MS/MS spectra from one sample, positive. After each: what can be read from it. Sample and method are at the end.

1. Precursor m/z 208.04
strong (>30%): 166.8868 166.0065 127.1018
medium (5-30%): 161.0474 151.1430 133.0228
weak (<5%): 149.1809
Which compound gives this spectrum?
Likely inorganic or metal-containing ion. A better scan would help confirm this. Estimated probability 0.78. tR 1402 s.

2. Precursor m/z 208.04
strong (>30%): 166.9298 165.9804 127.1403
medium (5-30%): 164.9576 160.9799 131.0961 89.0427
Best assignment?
Likely inorganic or metal-containing ion. A better scan would help confirm this. Estimated probability 0.67. tR 1396 s.

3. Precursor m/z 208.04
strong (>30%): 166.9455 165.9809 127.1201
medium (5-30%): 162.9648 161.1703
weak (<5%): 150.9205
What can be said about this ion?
Likely inorganic or metal-containing ion. Estimated probability 0.80. tR 1406 s.

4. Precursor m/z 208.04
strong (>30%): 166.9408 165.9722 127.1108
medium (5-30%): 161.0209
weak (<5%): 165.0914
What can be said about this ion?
Likely inorganic or metal-containing ion. A better scan would help confirm this. Estimated probability 0.78. tR 1394 s.

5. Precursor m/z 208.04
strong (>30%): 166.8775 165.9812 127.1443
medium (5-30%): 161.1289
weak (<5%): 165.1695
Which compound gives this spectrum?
Likely inorganic or metal-containing ion. A better scan would help confirm this. Estimated probability 0.76. tR 1409 s.

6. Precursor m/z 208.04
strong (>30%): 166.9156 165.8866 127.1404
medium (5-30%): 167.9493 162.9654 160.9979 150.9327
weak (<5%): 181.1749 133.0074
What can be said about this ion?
Likely inorganic or metal-containing ion. A better scan would help confirm this. Estimated probability 0.76. tR 1401 s.

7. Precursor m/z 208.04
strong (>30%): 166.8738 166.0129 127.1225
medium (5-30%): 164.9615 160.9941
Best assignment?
Likely inorganic or metal-containing ion. A better scan would help confirm this. Estimated probability 0.78. tR 1404 s.

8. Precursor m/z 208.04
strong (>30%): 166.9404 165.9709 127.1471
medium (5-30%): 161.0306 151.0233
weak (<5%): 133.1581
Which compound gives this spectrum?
Likely inorganic or metal-containing ion. Estimated probability 0.80. tR 1407 s.

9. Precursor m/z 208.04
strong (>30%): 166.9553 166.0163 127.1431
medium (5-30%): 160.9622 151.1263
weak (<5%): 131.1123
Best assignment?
Likely inorganic or metal-containing ion. A better scan would help confirm this. Estimated probability 0.78. tR 1394 s.

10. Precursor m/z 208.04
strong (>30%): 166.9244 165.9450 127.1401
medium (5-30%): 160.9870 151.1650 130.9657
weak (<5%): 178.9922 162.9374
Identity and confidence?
Likely inorganic or metal-containing ion. A better scan would help confirm this. Estimated probability 0.76. tR 1403 s.

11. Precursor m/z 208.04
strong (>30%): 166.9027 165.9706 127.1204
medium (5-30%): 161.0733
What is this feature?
Likely inorganic or metal-containing ion. A better scan would help confirm this. Estimated probability 0.78. tR 1411 s.

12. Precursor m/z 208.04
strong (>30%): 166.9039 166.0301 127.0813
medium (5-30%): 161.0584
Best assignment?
Likely inorganic or metal-containing ion. A better scan would help confirm this. Estimated probability 0.78. tR 1400 s.

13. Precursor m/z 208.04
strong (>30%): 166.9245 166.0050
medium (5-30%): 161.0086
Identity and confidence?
Likely inorganic or metal-containing ion. A better scan would help confirm this. Estimated probability 0.61. tR 1398 s.

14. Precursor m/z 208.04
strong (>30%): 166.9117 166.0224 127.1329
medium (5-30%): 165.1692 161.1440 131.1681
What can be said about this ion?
Likely inorganic or metal-containing ion. A better scan would help confirm this. Estimated probability 0.78. tR 1408 s.

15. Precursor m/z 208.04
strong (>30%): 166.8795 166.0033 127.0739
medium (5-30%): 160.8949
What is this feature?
Likely inorganic or metal-containing ion. A better scan would help confirm this. Estimated probability 0.76. tR 1397 s.

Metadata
Source: Thalassiosira pseudonana
Instrument: Thermo Scientific LTQ FT Ultra
Study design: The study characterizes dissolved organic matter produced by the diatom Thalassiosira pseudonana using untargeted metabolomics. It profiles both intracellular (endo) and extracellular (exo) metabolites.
Extract: 90:10 water:acetonitrile
Method: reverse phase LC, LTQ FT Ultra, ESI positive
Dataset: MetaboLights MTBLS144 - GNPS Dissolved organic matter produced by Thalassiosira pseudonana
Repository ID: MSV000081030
